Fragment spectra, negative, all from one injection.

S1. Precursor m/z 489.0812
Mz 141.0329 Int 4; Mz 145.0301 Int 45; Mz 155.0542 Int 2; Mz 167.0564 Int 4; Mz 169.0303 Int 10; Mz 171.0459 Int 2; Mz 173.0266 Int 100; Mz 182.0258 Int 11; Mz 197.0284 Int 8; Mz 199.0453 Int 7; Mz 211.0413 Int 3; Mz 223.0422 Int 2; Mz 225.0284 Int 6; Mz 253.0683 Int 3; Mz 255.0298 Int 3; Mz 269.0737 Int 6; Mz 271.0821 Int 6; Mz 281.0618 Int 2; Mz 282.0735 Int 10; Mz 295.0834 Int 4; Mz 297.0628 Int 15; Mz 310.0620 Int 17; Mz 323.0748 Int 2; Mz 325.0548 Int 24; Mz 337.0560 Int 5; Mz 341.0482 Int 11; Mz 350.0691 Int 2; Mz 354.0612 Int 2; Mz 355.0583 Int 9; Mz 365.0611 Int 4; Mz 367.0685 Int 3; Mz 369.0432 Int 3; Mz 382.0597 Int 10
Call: Candidate ion formulas, none certain: C13H23N4O12P2- (score 0.16, explains 100%). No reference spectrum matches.

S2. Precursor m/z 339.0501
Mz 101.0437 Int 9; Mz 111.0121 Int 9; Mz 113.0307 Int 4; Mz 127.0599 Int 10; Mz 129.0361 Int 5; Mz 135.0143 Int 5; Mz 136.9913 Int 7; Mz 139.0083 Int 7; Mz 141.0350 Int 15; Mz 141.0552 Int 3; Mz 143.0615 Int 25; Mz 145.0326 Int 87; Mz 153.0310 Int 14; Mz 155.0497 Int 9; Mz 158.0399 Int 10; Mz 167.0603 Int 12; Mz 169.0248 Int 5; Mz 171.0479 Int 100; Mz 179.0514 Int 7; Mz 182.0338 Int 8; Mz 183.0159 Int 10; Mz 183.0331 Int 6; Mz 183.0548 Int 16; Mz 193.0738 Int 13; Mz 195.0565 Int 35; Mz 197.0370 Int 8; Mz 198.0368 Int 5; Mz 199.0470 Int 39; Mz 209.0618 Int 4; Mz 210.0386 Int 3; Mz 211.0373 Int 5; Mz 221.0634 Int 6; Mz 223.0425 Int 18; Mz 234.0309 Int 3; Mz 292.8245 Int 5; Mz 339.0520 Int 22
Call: By mass alone: 169.0248 C6H5N2O4-, 143.0615 C9H7N2-. No formula scored well. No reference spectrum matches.

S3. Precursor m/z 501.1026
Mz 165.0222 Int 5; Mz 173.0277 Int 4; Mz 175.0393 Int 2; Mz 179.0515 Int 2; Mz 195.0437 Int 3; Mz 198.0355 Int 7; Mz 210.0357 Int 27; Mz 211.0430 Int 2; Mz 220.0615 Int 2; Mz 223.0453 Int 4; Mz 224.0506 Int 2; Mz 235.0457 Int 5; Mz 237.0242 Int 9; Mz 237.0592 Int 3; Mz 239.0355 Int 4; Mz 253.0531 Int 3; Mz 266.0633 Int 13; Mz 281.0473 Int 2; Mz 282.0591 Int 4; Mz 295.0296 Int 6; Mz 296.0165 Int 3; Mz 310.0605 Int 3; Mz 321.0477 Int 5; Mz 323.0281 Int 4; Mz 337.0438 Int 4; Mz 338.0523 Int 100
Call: Candidate ion formulas, none certain: C18H22N4O11P- (score 0.39, explains 100%). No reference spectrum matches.
